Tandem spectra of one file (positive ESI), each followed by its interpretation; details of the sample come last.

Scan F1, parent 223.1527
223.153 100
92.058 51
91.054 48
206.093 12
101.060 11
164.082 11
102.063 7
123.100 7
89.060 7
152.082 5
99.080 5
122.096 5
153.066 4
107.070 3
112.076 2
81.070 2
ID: The ion is C13H20NO2+. What was isolated is the M+1 isotope of that ion. Retention time: 89 s.

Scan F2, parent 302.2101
302.211 100 C19H28NO2+ (precursor)
134.096 80 C9H12N+
91.054 31 C7H7+
ID: Ion formula probably C19H28NO2+. Another ion of the same compound would help confirm this. Retention time: 170 s.

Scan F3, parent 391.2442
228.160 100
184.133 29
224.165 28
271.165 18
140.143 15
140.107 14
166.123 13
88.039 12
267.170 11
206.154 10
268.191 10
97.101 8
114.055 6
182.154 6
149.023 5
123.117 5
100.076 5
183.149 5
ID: Fragments with one fitting formula: 166.123 C10H16NO+, 140.143 C9H18N+, 140.107 C8H14NO+, 123.117 C9H15+, 114.055 C5H8NO2+, 97.101 C7H13+, 88.039 C3H6NO2+. Tentative formulas, best first: C18H35N2O7+ (95% of fragment height). Retention time: 158 s.

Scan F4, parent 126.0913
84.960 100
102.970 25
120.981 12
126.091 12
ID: Ion formula probably C7H12NO+. Another ion of the same compound would help confirm this. Much of the strong signal is not assigned to this ion. Retention time: 168 s.

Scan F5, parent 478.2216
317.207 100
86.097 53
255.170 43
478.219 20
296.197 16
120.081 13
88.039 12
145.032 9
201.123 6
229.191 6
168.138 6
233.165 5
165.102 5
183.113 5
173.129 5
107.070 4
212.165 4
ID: Fragments with one fitting formula: 168.138 C10H18NO+, 165.102 C9H13N2O+, 120.081 C8H10N+, 88.039 C3H6NO2+, 86.097 C5H12N+. Commonly read as 86.097 (leucine or isoleucine immonium), though other structures fit. Tentative formulas, best first: C20H36N3O8S+ (100% of fragment height). Retention time: 159 s.

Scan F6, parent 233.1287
160.039 100 C9H6NO2+ from *CN1C(=O)c2ccccc2C1=O
233.128 71 C13H17N2O2+ (precursor)
216.102 18 C13H14NO2+ (loss of NH3)
86.097 5 C5H12N+ from *CCCCCN
ID: [M+H]+ of C13H16N2O2, probably 2-(5-aminopentyl)isoindole-1,3-dione, NCCCCCN1C(=O)c2ccccc2C1=O. Retention time: 124 s.
Ranked candidates for C13H16N2O2 [M+H]+: 2-(5-aminopentyl)isoindole-1,3-dione, NCCCCCN1C(=O)c2ccccc2C1=O (77%); something else (23%)

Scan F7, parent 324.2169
324.217 100 C18H30NO4+ (precursor)
113.060 99 C6H9O2+
156.102 93 C8H14NO2+
238.180 7 C14H24NO2+ (loss of C4H6O2)
279.170 5
ID: Ion C18H30NO4+, likely [M+H]+ of C18H29NO4; structure open. Retention time: 159 s.

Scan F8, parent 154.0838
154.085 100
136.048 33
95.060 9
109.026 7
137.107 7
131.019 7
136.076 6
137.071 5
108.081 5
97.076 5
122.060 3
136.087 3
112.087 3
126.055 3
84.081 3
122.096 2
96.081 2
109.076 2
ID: The ion is C6H13NNaO2+. Another ion of the same compound would help confirm this. Retention time: 19 s.

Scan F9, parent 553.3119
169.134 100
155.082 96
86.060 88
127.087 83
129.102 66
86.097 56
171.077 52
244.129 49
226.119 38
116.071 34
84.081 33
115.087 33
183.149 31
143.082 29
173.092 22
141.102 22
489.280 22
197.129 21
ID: Fragments with one fitting formula: 173.092 C7H13N2O3+, 171.077 C7H11N2O3+, 169.134 C9H17N2O+, 155.082 C7H11N2O2+, 143.082 C6H11N2O2+, 141.102 C7H13N2O+, 129.102 C6H13N2O+, 127.087 C6H11N2O+, 116.071 C5H10NO2+, 115.087 C5H11N2O+, 86.097 C5H12N+, 86.060 C4H8NO+, 84.081 C5H10N+. Commonly read as 86.097 (leucine or isoleucine immonium), 84.081 (lysine or pipecolate immonium), though other structures fit. Tentative formulas, best first: C28H45N2O9+ (91% of fragment height). Retention time: 109 s.

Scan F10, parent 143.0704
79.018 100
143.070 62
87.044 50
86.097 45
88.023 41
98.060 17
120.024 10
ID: Fragments with one fitting formula: 98.060 C5H8NO+, 87.044 C4H7O2+. Retention time: 66 s.

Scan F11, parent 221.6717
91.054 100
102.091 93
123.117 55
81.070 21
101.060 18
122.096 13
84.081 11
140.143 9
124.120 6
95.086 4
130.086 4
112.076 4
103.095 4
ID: Not annotated. Retention time: 90 s.

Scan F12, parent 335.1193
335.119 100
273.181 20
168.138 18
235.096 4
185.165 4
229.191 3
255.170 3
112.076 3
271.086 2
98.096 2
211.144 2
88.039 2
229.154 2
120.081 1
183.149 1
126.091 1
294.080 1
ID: Fragments with one fitting formula: 126.091 C7H12NO+, 120.081 C8H10N+, 112.076 C6H10NO+, 98.096 C6H12N+, 88.039 C3H6NO2+. Retention time: 166 s.

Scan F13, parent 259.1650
231.149 100
143.118 95 C7H15N2O+
86.097 69 C5H12N+
215.176 67 C11H23N2O2+ (loss of CO2)
100.112 39 C6H14N+
139.112 30 C9H15O+
259.163 29 C12H23N2O4+ (precursor)
203.127 26 C10H19O4+ (loss of C2H4N2)
121.101 24 C9H13+
132.102 21 C6H14NO2+
91.075 14 C4H11O2+
81.070 13 C6H9+
126.092 12 C7H12NO+
95.086 11 C7H11+
157.076 11 C10H9N2+
113.060 10 C6H9O2+
118.086 6 C5H12NO2+
107.049 6 C7H7O+
ID: Ion C12H23N2O4+, likely [M+H]+ of C12H22N2O4; structure open. A better scan would help confirm this. Retention time: 160 s.

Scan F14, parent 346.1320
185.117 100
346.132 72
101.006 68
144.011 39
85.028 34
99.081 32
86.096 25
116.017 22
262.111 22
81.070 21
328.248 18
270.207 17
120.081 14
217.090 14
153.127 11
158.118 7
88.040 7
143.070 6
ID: Precursor loses C5H7NO3 to 217.090. Tentative formulas, best first: C15H24NO6S+ (88% of fragment height). If right, neutral C15H23NO6S, [M+H]+. If C15H24NO6S+: peaks explained: 262.111 C11H20NO4S+, 217.090 C10H17O3S+, 185.117 C10H17O3+, 158.118 C8H16NO2+, 153.127 C10H17O+, 144.011 C5H6NO2S+, 143.070 C7H11O3+, 120.081 C8H10N+, 116.017 C4H6NOS+, 101.006 C4H5OS+, 99.081 C6H11O+, 88.040 C3H6NO2+, 86.096 C5H12N+, 85.028 C4H5O2+, 81.070 C6H9+. Retention time: 148 s.

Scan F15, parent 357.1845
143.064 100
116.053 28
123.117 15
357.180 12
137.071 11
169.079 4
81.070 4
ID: Tentative formulas, best first: C17H29N2O4S+ (100% of fragment height). If right, neutral C17H28N2O4S, [M+H]+. If C17H29N2O4S+: peaks explained: 169.079 C8H13N2S+, 143.064 C6H11N2S+, 137.071 C7H9N2O+, 123.117 C9H15+, 116.053 C5H10NS+, 81.070 C6H9+. Retention time: 134 s.

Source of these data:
Organism or sample type: Homo sapiens
Mass spectrometer: Q Exactive
Material: tooth powder
Clinical group: no disease reported
Method: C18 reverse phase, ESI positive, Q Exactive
Extract: methanol-water (1:1)
Data set: phase2 1000 teeth
